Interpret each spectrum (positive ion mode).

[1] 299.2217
69.0698	14	C5H9+
81.0698	9	C6H9+
83.0856	12	C6H11+
93.0700	9	C7H9+
95.0855	13	C7H11+
97.1012	10	C7H13+
109.1011	13	C8H13+
111.0806	9	C7H11O+
111.1170	15	C8H15+
113.0960	22	C7H13O+
119.0858	9	C9H11+
121.1014	7	C9H13+
123.1169	9	C9H15+
133.1012	11	C10H13+
135.1167	7	C10H15+
137.0962	15	C9H13O+
147.1167	8	C11H15+
151.1119	10	C10H15O+
155.1067	11	C9H15O2+
169.1224	10	C10H17O2+
202.0777	100
203.0826	14
203.1793	27	C15H23+ (C2H8O4 lost)
211.1485	6	C16H19+ (CH12O4 lost)
221.1900	61	C15H25O+ (C2H6O3 lost)
225.1637	6
231.1748	8	C16H23O+ (CH8O3 lost)
239.1432	11
239.2006	10	C15H27O2+ (C2H4O2 lost)
249.1847	55	C16H25O2+ (CH6O2 lost)
267.1382	7
267.1958	20	C16H27O3+ (CH4O lost)
281.1541	7
281.2115	14	C17H29O3+ (H2O lost)
285.2061	20	C16H29O4+ (CH2 lost)
299.2208	11	C17H31O4+ (precursor)
ID: Likely formula C17H30O4 ([M+H]+, ion C17H31O4+). Confidence 0.89. Retention time: 9.8 min.

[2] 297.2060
67.0543	11	C5H7+
69.0699	24	C5H9+
81.0699	31	C6H9+
83.0855	19	C6H11+
95.0855	44	C7H11+
97.1011	12	C7H13+
107.0854	20	C8H11+
109.1012	66	C8H13+
111.0806	10	C7H11O+
111.1170	13	C8H15+
119.0857	14	C9H11+
121.1012	27	C9H13+
123.1169	22	C9H15+
125.0598	11	C7H9O2+
125.0961	10	C8H13O+
135.1168	22	C10H15+
137.0962	22	C9H13O+
137.1327	13	C10H17+
139.0755	12	C8H11O2+
139.1118	22	C9H15O+
149.0963	11	C10H13O+
149.1325	26	C11H17+
201.1638	20	C15H21+ (C2H8O4 lost)
202.0777	100
203.0827	16
203.1795	11	C15H23+ (C2H6O4 lost)
219.1741	28	C15H23O+ (C2H6O3 lost)
233.2264	16
237.1854	12	C15H25O2+ (C2H4O2 lost)
247.1693	24	C16H23O2+ (CH6O2 lost)
261.2210	13
265.1800	40	C16H25O3+ (CH4O lost)
265.2158	15
279.2318	87
283.1907	16	C16H27O4+ (CH2 lost)
297.2056	21	C17H29O4+ (precursor)
ID: Composition C17H29O4+; not identified further. Confidence 0.91. Retention time: 9.8 min.

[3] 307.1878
67.0543	5	C5H7+
69.0699	7	C5H9+
81.0699	9	C6H9+
83.0856	5	C6H11+
85.0648	6	C5H9O+
93.0698	4	C7H9+
95.0855	10	C7H11+
107.0854	6	C8H11+
109.1011	10	C8H13+
119.0855	4	C9H11+
121.1012	6	C9H13+
123.0805	5	C8H11O+
123.1166	6	C9H15+
125.0961	4	C8H13O+
133.1012	6	C10H13+
135.1169	7	C10H15+
137.0962	4	C9H13O+
147.1170	5	C11H15+
149.0961	5	C10H13O+
151.1120	4	C10H15O+
159.1169	5	C12H15+
161.1325	4	C12H17+
163.1118	5	C11H15O+
173.1326	4	C13H17+
187.1484	4	C14H19+
191.1434	4	C13H19O+
202.0777	48
203.0828	7
247.1690	4	C16H23O2+ (H5NaO2 lost)
247.2059	4
271.1695	4
275.1640	6
275.2006	15
289.1805	4
289.2162	8
307.1886	100	C16H28NaO4+ (precursor)
ID: Tentative composition C16H28NaO4+. Confidence 0.75. Retention time: 9.8 min.

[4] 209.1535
57.0699	2	C4H9+
67.0542	2	C5H7+
69.0699	3	C5H9+
81.0700	3	C6H9+
83.0855	2	C6H11+
85.0648	2	C5H9O+
93.0698	4	C7H9+
95.0855	6	C7H11+
97.1011	2	C7H13+
107.0856	5	C8H11+
109.0649	2	C7H9O+
109.1012	4	C8H13+
111.0441	2	C6H7O2+ (C7H14 lost)
111.0805	2	C7H11O+ (C6H10O lost)
121.1012	6	C9H13+ (C4H8O2 lost)
123.0804	2	C8H11O+ (C5H10O lost)
133.1012	2	C10H13+ (C3H8O2 lost)
135.0806	4	C9H11O+ (C4H10O lost)
135.1169	10	C10H15+ (C3H6O2 lost)
139.1117	2	C9H15O+ (C4H6O lost)
149.0962	6	C10H13O+ (C3H8O lost)
149.1325	7	C11H17+ (C2H4O2 lost)
151.0753	2	C9H11O2+ (C4H10 lost)
153.0910	4	C9H13O2+ (C4H8 lost)
163.1119	4	C11H15O+ (C2H6O lost)
163.1481	3	C12H19+ (CH2O2 lost)
167.1067	4	C10H15O2+ (C3H6 lost)
173.1326	3	C13H17+ (2 H2O lost)
177.0909	5
177.1275	4	C12H17O+ (CH4O lost)
191.1062	4
191.1431	4	C13H19O+ (H2O lost)
191.1793	4
202.0777	20
203.0812	3
209.1536	100	C13H21O2+ (precursor)
ID: Likely formula C13H20O2 ([M+H]+, ion C13H21O2+). Confidence 0.88. Retention time: 9.8 min.

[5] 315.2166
81.0699	5	C6H9+
95.0856	6	C7H11+
111.0440	16	C6H7O2+
121.1012	5	C9H13+
177.1638	6	C13H21+
187.1483	5	C14H19+
195.1744	27	C13H23O+
202.0777	21
223.1691	14	C14H23O2+ (C3H8O3 lost)
251.1641	31	C15H23O3+ (C2H8O2 lost)
269.1747	100	C15H25O4+ (C2H6O lost)
283.1902	6	C16H27O4+ (CH4O lost)
ID: Likely formula C17H30O5 ([M+H]+, ion C17H31O5+). Confidence 0.86. Retention time: 9.8 min.

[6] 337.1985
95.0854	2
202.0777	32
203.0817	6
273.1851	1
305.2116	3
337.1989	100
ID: Composition C17H30NaO5+; not identified further. Another ion of the same compound would help confirm this. Retention time: 9.8 min.

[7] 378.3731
72.0807	55	C4H10N+
100.1120	11	C6H14N+
202.0777	30
203.0822	5
378.3735	100	C25H48NO+ (precursor)
ID: Likely formula C25H47NO ([M+H]+, ion C25H48NO+). Confidence 0.75. Retention time: 9.8 min.

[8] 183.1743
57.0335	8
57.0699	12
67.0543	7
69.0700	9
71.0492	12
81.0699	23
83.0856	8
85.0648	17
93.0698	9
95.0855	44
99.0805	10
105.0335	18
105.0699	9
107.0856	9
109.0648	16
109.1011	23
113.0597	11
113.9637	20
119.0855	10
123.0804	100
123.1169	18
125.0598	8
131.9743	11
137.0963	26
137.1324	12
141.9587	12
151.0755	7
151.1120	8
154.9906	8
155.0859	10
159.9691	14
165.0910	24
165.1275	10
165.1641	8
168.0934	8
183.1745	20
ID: Likely formula C12H22O ([M+H]+, ion C12H23O+). Retention time: 9.8 min.

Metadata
Listed for the study as a whole: Synechococcus, environmental samples
MS platform: Orbitrap Exploris 480
Run details: method: Pos mode, MS2, Orbitrap Exploris 480, C18; material: DOM extract with medium algal extract (15 ug)
Study: DOM Interlab Ring Trial LCMS - Lab 26
Keywords: LCMS, DOM, Algal, Interlab
MassIVE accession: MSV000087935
